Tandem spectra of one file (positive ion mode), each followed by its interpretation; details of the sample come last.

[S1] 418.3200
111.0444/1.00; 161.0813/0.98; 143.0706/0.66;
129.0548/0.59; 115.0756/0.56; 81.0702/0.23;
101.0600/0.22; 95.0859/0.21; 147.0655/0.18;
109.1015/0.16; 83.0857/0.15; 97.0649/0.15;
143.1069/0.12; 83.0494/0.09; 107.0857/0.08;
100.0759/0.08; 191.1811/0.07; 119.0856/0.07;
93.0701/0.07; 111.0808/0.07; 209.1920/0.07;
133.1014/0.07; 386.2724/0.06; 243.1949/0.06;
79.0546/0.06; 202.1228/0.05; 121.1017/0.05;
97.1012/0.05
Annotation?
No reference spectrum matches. No confident formula. By mass alone: 161.0813 C7H13O4+, 147.0655 C6H11O4+, 143.1069 C8H15O2+, 143.0706 C7H11O3+, 133.1014 C10H13+, 129.0548 C6H9O3+, 121.1017 C9H13+, 119.0856 C9H11+, 115.0756 C6H11O2+, 111.0808 C7H11O+, 111.0444 C6H7O2+, 109.1015 C8H13+, 107.0857 C8H11+, 101.0600 C5H9O2+, 100.0759 C5H10NO+, 97.1012 C7H13+, 97.0649 C6H9O+, 95.0859 C7H11+, 93.0701 C7H9+, 83.0857 C6H11+, 83.0494 C5H7O+, 81.0702 C6H9+, 79.0546 C6H7+. RT 665 s.

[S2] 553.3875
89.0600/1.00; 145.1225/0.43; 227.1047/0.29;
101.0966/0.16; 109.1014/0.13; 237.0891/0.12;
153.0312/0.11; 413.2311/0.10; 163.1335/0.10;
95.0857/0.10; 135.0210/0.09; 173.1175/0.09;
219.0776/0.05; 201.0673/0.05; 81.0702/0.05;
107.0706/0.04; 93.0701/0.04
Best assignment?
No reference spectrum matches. Candidate ion formulas, none certain: C28H58O8P+, score 0.34; C33H54NaO5+, score 0.09. By mass alone: 173.1175 C9H17O3+, 163.1335 C8H19O3+, 145.1225 C8H17O2+, 109.1014 C8H13+, 101.0966 C6H13O+, 95.0857 C7H11+, 89.0600 C4H9O2+. Commonly read as 89.0600 (polyethylene glycol unit), though other structures fit. RT 666 s.

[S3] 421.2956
89.0599/1.00; 133.0861/0.52; 171.1383/0.37 [C10H19O2+];
172.1416/0.34; 95.0858/0.16 [C7H11+]; 85.1015/0.15 [C6H13+];
389.2701/0.14 [C24H37O4+ (CH4O lost)]; 239.1491/0.13; 123.0805/0.09 [C8H11O+];
421.2974/0.09 [C25H41O5+ precursor]; 81.0702/0.08 [C6H9+]; 177.1128/0.08;
193.1221/0.07 [C12H17O2+]; 357.2427/0.07 [C23H33O3+ (C2H8O2 lost)]; 109.1015/0.06 [C8H13+];
93.0701/0.05 [C7H9+]; 151.0969/0.05 [C6H15O4+]; 135.0808/0.05 [C9H11O+];
87.0807/0.04 [C5H11O+]; 119.0860/0.04 [C9H11+]; 123.1167/0.04 [C9H15+]
Which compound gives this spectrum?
Tentative composition C25H41O5+. A better scan would help confirm this. Estimated probability 0.80. RT 666 s.

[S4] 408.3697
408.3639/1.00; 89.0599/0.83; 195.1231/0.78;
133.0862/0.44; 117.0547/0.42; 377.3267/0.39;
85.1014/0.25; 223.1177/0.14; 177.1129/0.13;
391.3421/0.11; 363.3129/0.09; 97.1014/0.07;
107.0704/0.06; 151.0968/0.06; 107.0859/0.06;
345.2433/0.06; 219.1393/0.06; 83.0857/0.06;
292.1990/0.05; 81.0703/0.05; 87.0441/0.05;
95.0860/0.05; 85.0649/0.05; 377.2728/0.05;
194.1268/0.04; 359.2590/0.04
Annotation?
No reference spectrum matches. No confident formula. Neutral losses: NH3 to 391.3421, CH5N to 377.3267, C2H7N to 363.3129. By mass alone: 151.0968 C6H15O4+, 133.0862 C6H13O3+, 117.0547 C5H9O3+, 107.0859 C8H11+, 107.0704 C4H11O3+, 97.1014 C7H13+, 95.0860 C7H11+, 89.0599 C4H9O2+, 87.0441 C4H7O2+, 85.1014 C6H13+, 85.0649 C5H9O+, 83.0857 C6H11+, 81.0703 C6H9+. Commonly read as 133.0862 (polyethylene glycol unit), 89.0599 (polyethylene glycol unit), though other structures fit. RT 667 s.

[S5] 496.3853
117.0548/1.00 [C5H9O3+]; 89.0599/0.19 [C4H9O2+]; 161.0812/0.11 [C7H13O4+];
85.1014/0.09 [C6H13+]; 496.3848/0.06 [C25H54NO8+ precursor]; 311.1701/0.06 [C13H27O8+];
133.0861/0.06 [C6H13O3+]; 257.2480/0.04 [C16H33O2+]
Best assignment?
[M+NH4]+ of C25H50O8; probably CCCCCCCCCCCCOCCOCCOCCOCCOCCOCC(=O)OC or a near isomer. Estimated probability 0.74. RT 667 s.
Ranked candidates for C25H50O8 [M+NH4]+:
CCCCCCCCCCCCOCCOCCOCCOCCOCCOCC(=O)OC (0.74)
something else (0.26)

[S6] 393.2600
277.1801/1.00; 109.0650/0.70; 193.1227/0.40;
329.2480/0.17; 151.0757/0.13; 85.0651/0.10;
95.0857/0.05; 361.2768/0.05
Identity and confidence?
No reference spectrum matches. Candidate ion formulas, none certain: C18H37N2O7+, score 0.26. By mass alone: 151.0757 C9H11O2+, 109.0650 C7H9O+, 95.0857 C7H11+, 85.0651 C5H9O+. RT 668 s.

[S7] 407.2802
291.1958/1.00 [C18H27O3+]; 193.1228/0.85 [C12H17O2+]; 85.0651/0.73 [C5H9O+];
109.0651/0.40 [C7H9O+]; 163.1122/0.24 [C11H15O+]; 375.2652/0.23;
151.0756/0.23 [C9H11O2+]; 121.1013/0.23 [C9H13+]; 121.0126/0.19 [C3H5O5+];
135.1172/0.16 [C10H15+]; 81.0702/0.13 [C6H9+]; 145.1016/0.12 [C11H13+];
195.1390/0.11 [C12H19O2+]; 95.0858/0.10 [C7H11+]; 389.2851/0.09;
106.9966/0.08; 93.0700/0.08 [C7H9+]; 133.1017/0.08 [C10H13+];
227.1652/0.08 [C13H23O3+]; 119.0167/0.08; 119.0860/0.07 [C9H11+];
347.2684/0.04; 109.1014/0.04 [C8H13+]; 97.0648/0.04 [C6H9O+];
265.1589/0.04
What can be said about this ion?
Tentative composition C24H39O5+. Estimated probability 0.81. RT 669 s.
Ranked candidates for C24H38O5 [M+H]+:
CCC(C)C(=O)C=C(O)C1(CC=C(C)C)CC(C(C)(O)CCC=C(C)C)OC1=O (0.06)
Antrocamol LT1, COC1=C(OC)C(O)C(CC=C(C)CCC=C(C)CC(O)C=C(C)C)C(C)C1=O (0.06)
something else (0.88)

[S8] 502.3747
207.1384/1.00 [C13H19O2+]; 349.2377/0.49; 335.2218/0.44;
165.0916/0.31 [C10H13O2+]; 137.0965/0.30 [C9H13O+]; 421.2989/0.28;
109.1016/0.25 [C8H13+]; 95.0860/0.23 [C7H11+]; 81.0700/0.20 [C6H9+];
263.1049/0.18; 117.0914/0.17 [C6H13O2+]; 389.2692/0.16 [C24H37O4+];
75.0444/0.15 [C3H7O2+]; 169.1221/0.15 [C10H17O2+]; 201.1486/0.13 [C11H21O3+];
119.0855/0.13 [C9H11+]; 107.0860/0.13 [C8H11+]; 93.0699/0.13 [C7H9+];
381.2628/0.12; 221.1548/0.08 [C14H21O2+]; 133.1012/0.07 [C10H13+];
439.3213/0.07; 121.1015/0.07 [C9H13+]; 453.3085/0.07;
133.0863/0.06; 193.1231/0.06 [C12H17O2+]; 147.1173/0.06 [C11H15+];
125.0961/0.06 [C8H13O+]
Best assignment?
Likely formula C27H48O7 ([M+NH4]+, ion C27H52NO7+). Estimated probability 0.78. RT 669 s.

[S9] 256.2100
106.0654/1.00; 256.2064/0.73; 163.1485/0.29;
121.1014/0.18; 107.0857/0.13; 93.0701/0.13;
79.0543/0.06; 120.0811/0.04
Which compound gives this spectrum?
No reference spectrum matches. Candidate ion formulas, none certain: C15H30NS+, score 0.71. If C15H30NS+: peaks explained: 163.1485 C12H19+, 121.1014 C9H13+, 107.0857 C8H11+, 93.0701 C7H9+, 79.0543 C6H7+. RT 669 s.

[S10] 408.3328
117.0548/1.00 [C5H9O3+]; 223.1181/0.15 [C9H19O6+]; 89.0599/0.14;
85.1014/0.07 [C6H13+]; 163.0968/0.06 [C7H15O4+]
What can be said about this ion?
[M+NH4]+ of C21H42O6; probably methyl 2-[2-[2-(2-dodecoxyethoxy)ethoxy]ethoxy]acetate, CCCCCCCCCCCCOCCOCCOCCOCC(=O)OC or a near isomer. Estimated probability 0.73. RT 670 s.
Ranked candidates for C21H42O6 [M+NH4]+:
methyl 2-[2-[2-(2-dodecoxyethoxy)ethoxy]ethoxy]acetate, CCCCCCCCCCCCOCCOCCOCCOCC(=O)OC (0.73)
something else (0.27)

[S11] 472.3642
305.2112/1.00; 391.2851/0.87 [C24H39O4+ (C2H11NO2 lost)]; 177.1277/0.62 [C12H17O+];
135.0806/0.41 [C9H11O+]; 423.3114/0.32 [C25H43O5+ (CH7NO lost)]; 149.0964/0.22 [C10H13O+];
133.1013/0.18 [C10H13+]; 151.1121/0.18 [C10H15O+]; 123.0805/0.12 [C8H11O+];
163.1120/0.10 [C11H15O+]; 109.0651/0.09 [C7H9O+]; 335.2221/0.09;
87.0806/0.08 [C5H11O+]; 207.1384/0.08 [C13H19O2+]; 215.1647/0.08 [C12H23O3+];
81.0702/0.07 [C6H9+]; 359.2584/0.06 [C23H35O3+]; 183.1385/0.06 [C11H19O2+];
121.1013/0.06 [C9H13+]; 107.0857/0.06 [C8H11+]; 209.1537/0.05 [C13H21O2+];
109.1013/0.05 [C8H13+]; 91.0544/0.05 [C7H7+]; 145.1013/0.04 [C11H13+];
165.1277/0.04 [C11H17O+]; 303.1954/0.04; 93.0699/0.04 [C7H9+];
135.1168/0.04 [C10H15+]
Which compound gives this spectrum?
Tentative composition C26H50NO6+. Estimated probability 0.75. RT 670 s.

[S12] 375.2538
343.2277/1.00 [C22H31O3+ (CH4O lost)]; 375.2534/0.56 [C23H35O4+ precursor]; 287.2009/0.37 [C19H27O2+ (C4H8O2 lost)];
217.1229/0.29 [C14H17O2+]; 125.0963/0.17 [C8H13O+]; 315.2329/0.15 [C21H31O2+ (C2H4O2 lost)];
203.1281/0.13 [C10H19O4+]; 97.1015/0.11 [C7H13+]; 107.0860/0.10 [C8H11+];
359.0680/0.07; 91.0575/0.07; 135.1167/0.06 [C10H15+];
135.0806/0.06 [C9H11O+]; 289.0049/0.06; 205.1225/0.06 [C13H17O2+];
81.0701/0.06 [C6H9+]; 93.0699/0.06 [C7H9+]; 177.1275/0.06 [C12H17O+];
109.1012/0.06 [C8H13+]; 79.0546/0.06 [C6H7+]; 175.1121/0.05 [C12H15O+];
161.0964/0.05 [C11H13O+]; 145.1013/0.05 [C11H13+]; 95.0855/0.05 [C7H11+];
93.0543/0.05 [C3H9O3+]; 241.2171/0.05 [C15H29O2+]; 189.1272/0.05 [C13H17O+];
153.0910/0.04 [C9H13O2+]
Which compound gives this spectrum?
Likely formula C23H34O4 ([M+H]+, ion C23H35O4+). Estimated probability 0.90. RT 670 s.

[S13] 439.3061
321.2066/1.00 [C19H29O4+]; 99.0807/0.69 [C6H11O+]; 133.1015/0.34 [C10H13+];
109.0650/0.30 [C7H9O+]; 289.1801/0.30; 137.0599/0.29 [C8H9O2+];
407.2809/0.24 [C24H39O5+ (CH4O lost)]; 353.2486/0.22 [C24H33O2+ (CH10O4 lost)]; 179.1069/0.19 [C11H15O2+];
161.0966/0.19 [C11H13O+]; 261.1855/0.16 [C17H25O2+]; 151.0756/0.13 [C9H11O2+];
151.1120/0.12 [C10H15O+]; 81.0702/0.08 [C6H9+]; 91.0545/0.08 [C7H7+];
163.1121/0.08 [C11H15O+]; 107.0857/0.07 [C8H11+]; 211.1336/0.06 [C12H19O3+];
159.1176/0.06 [C12H15+]; 95.0858/0.06 [C7H11+]; 109.1013/0.06 [C8H13+]
What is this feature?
Likely formula C25H42O6 ([M+H]+, ion C25H43O6+). Estimated probability 0.89. RT 671 s.
Ranked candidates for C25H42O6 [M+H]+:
Herboxidiene, COC(C(C)O)C(C)C1OC1(C)CC(C)C=CC=C(C)C1OC(CC(=O)O)CCC1C (0.16)
something else (0.84)

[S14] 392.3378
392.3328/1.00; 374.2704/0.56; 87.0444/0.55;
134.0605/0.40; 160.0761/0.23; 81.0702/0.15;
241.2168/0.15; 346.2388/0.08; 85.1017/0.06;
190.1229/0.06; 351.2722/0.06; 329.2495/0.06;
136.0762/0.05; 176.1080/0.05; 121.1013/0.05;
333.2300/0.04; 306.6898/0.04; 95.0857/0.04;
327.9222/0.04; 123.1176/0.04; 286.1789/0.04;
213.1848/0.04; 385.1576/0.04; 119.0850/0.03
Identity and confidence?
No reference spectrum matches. No confident formula. By mass alone: 136.0762 C8H10NO+, 121.1013 C9H13+, 95.0857 C7H11+, 87.0444 C4H7O2+, 85.1017 C6H13+, 81.0702 C6H9+. RT 672 s.

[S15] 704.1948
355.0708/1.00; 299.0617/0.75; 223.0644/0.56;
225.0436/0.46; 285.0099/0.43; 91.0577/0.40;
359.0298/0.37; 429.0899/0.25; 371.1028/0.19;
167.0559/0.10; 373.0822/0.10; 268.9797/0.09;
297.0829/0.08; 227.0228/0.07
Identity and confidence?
Likely siloxane background ion. Estimated probability 0.95. RT 675 s.

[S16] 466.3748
117.0549/1.00 [C5H9O3+]; 267.1442/0.17 [C11H23O7+]; 89.0600/0.16;
133.0862/0.15; 85.1015/0.09 [C6H13+]; 161.0814/0.07 [C7H13O4+]
What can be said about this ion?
Tentatively CCCCCCCCCCCCCOCCOCCOCCOCCOCC(=O)OC or a related isomer (C24H48O7, [M+NH4]+). Estimated probability 0.62. RT 675 s.
Ranked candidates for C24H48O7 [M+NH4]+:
CCCCCCCCCCCCCOCCOCCOCCOCCOCC(=O)OC (0.62)
something else (0.38)

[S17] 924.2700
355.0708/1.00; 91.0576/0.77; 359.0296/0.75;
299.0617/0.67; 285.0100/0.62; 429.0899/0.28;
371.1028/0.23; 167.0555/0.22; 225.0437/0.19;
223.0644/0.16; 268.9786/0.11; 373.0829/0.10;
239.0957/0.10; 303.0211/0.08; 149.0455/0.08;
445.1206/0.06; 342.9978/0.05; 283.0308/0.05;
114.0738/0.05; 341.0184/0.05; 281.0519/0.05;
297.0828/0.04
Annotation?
Likely siloxane background ion. Estimated probability 0.95. RT 675 s.

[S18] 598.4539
117.0549/1.00 [C5H9O3+]; 89.0599/0.20 [C4H9O2+]; 161.0812/0.12 [C7H13O4+];
85.1014/0.10 [C6H13+]; 133.0862/0.09 [C6H13O3+]; 598.4553/0.09 [C30H64NO10+ precursor];
177.1126/0.04 [C8H17O4+]
Best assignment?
Tentatively CCCCCCCCCCCCCOCCOCCOCCOCCOCCOCCOCCOCC(=O)OC or a related isomer (C30H60O10, [M+NH4]+). Class: Carboxylic acids and derivatives. Estimated probability 0.62. RT 676 s.
Ranked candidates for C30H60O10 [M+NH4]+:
CCCCCCCCCCCCCOCCOCCOCCOCCOCCOCCOCCOCC(=O)OC (0.62)
something else (0.38)

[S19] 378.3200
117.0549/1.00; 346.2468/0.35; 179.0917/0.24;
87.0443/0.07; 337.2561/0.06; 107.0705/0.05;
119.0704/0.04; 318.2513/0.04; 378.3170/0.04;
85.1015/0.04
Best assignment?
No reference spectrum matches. No confident formula. By mass alone: 117.0549 C5H9O3+, 87.0443 C4H7O2+. RT 677 s.

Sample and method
Source given for the study: environmental samples
Instrument: Q Exactive
Setting: coral reef, Moorea
Extract: solid-phase extraction (PPL)
Material: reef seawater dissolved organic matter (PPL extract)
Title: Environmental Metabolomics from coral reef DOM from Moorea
